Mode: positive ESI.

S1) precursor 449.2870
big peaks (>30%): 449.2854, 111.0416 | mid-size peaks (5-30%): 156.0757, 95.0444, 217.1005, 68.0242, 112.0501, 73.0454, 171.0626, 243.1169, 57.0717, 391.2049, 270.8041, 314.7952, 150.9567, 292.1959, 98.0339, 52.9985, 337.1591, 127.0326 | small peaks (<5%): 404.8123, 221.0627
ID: [M+Na]+ of C24H42O6; best candidate, uncertain: CC(C)(C)CC(C)(C)c1ccc(OCCOCCOCCOCCOCCO)cc1. It comes off at 3.3 min.

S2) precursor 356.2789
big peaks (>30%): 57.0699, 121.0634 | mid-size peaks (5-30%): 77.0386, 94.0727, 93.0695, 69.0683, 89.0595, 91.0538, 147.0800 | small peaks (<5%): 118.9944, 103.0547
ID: Composition C20H38NO4+; not identified further. This scan alone may not settle the call. Estimated probability 0.93. It comes off at 3.4 min.
Assigned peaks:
m/z 57.0699 C4H9+
m/z 77.0386 C6H5+
m/z 91.0538 C7H7+
m/z 93.0695 C7H9+
m/z 147.0800 C10H11O+

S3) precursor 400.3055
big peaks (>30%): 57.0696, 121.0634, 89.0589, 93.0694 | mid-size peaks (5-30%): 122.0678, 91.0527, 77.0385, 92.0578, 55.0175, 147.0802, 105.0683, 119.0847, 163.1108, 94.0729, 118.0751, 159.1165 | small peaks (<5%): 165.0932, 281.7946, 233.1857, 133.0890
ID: Ion C22H42NO5+, likely [M+NH4]+ of C22H38O5; structure open. Estimated probability 0.74. It comes off at 3.4 min.
Assigned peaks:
m/z 55.0175 C3H3O+
m/z 57.0696 C4H9+
m/z 77.0385 C6H5+
m/z 93.0694 C7H9+
m/z 119.0847 C9H11+
m/z 147.0802 C10H11O+
m/z 159.1165 C12H15+
m/z 163.1108 C11H15O+
Possible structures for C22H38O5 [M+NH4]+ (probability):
0.49 Triton X-45(n=4), CC(C)(C)CC(C)(C)c1ccc(OCCOCCOCCOCCO)cc1
0.51 none of these

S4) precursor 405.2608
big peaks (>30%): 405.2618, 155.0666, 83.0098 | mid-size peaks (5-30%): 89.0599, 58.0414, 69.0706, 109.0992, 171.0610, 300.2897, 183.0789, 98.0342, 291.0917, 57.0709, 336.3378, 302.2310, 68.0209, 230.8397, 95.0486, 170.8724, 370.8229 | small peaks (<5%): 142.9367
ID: Composition C22H38NaO5+; not identified further. Another ion of the same compound would help confirm this. Estimated probability 0.91. It comes off at 3.3 min.
Assigned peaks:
m/z 69.0706 C5H9+
m/z 83.0098 C2H4NaO2+
m/z 95.0486 C6H7O+
m/z 405.2618 precursor

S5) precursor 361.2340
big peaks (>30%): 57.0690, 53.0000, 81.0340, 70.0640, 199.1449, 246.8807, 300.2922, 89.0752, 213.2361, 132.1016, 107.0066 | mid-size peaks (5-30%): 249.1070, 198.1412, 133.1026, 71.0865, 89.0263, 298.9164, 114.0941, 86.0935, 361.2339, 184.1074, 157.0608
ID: By mass alone: 157.0608 C6H9N2O3+, 81.0340 C5H5O+, 57.0690 C4H9+. It comes off at 3.3 min.

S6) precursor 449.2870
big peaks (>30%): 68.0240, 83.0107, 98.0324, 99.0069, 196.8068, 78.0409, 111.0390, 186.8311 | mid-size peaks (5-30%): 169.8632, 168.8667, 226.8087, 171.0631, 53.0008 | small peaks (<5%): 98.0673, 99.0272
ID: Tentative composition C24H42NaO6+. This scan alone may not settle the call. It comes off at 3.3 min.

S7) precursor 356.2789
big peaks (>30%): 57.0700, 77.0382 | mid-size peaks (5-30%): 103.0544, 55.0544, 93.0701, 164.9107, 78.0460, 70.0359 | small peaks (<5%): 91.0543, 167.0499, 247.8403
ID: Tentative composition C20H38NO4+. Estimated probability 0.76. It comes off at 3.4 min.
Assigned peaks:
m/z 55.0544 C4H7+
m/z 57.0700 C4H9+
m/z 77.0382 C6H5+
m/z 91.0543 C7H7+
m/z 93.0701 C7H9+
m/z 103.0544 C8H7+

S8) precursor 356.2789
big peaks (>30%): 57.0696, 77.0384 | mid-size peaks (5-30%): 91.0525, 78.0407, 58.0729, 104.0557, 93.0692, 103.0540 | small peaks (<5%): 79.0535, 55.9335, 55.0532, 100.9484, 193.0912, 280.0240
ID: Ion C20H38NO4+, likely [M+NH4]+ of C20H34O4; structure open. This scan alone may not settle the call. Estimated probability 0.87. It comes off at 3.3 min.
Assigned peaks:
m/z 55.0532 C4H7+
m/z 57.0696 C4H9+
m/z 77.0384 C6H5+
m/z 79.0535 C6H7+
m/z 93.0692 C7H9+
m/z 103.0540 C8H7+
Possible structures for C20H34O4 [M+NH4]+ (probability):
0.19 CC(C)(C)CC(C)(C)c1ccc(OCCOCCOCCO)cc1
0.81 none of these

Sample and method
Acquired on: 6545 Q-TOF LC/MS
Method: Agilent 6545 Q-TOF LC/MS
Run type: blank
Title: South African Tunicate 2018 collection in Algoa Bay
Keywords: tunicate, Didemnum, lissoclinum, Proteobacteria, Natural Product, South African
